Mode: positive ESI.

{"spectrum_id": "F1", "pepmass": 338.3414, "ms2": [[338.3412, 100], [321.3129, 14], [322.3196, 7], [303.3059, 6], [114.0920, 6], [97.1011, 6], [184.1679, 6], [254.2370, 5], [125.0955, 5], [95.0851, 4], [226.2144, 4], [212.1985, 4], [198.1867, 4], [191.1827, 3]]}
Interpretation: Probably FA 22:1 amide, C22H43NO, as [M+H]+. Eluted at 469 s.

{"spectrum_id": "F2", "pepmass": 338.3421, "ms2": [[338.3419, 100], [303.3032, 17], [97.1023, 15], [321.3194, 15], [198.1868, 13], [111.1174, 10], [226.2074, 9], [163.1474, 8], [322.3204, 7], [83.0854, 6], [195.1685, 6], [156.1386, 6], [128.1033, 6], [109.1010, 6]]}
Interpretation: Probably FA 22:1 amide, C22H43NO, as [M+H]+. Eluted at 469 s.

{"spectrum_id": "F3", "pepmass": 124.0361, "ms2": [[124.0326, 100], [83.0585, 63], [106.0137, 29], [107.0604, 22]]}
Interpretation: Tentative composition C4H7NNaO2+. This scan alone may not settle the call. Eluted at 472 s.

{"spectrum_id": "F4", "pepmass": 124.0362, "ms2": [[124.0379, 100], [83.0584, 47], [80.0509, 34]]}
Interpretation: Tentative composition C4H7NNaO2+. This scan alone may not settle the call. Eluted at 479 s.

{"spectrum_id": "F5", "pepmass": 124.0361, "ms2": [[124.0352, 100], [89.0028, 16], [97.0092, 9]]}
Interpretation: Tentative composition C4H7NNaO2+. This scan alone may not settle the call. Eluted at 479 s.

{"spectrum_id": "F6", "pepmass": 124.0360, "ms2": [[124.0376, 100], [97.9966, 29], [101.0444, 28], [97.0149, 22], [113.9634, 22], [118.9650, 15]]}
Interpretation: Tentative composition C4H7NNaO2+. This scan alone may not settle the call. Eluted at 480 s.

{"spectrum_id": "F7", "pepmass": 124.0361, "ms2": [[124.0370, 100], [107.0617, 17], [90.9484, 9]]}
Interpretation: Tentative composition C4H7NNaO2+. This scan alone may not settle the call. Eluted at 483 s.

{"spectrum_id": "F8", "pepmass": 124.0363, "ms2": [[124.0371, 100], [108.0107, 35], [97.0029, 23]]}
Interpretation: Tentative composition C4H7NNaO2+. This scan alone may not settle the call. Eluted at 484 s.
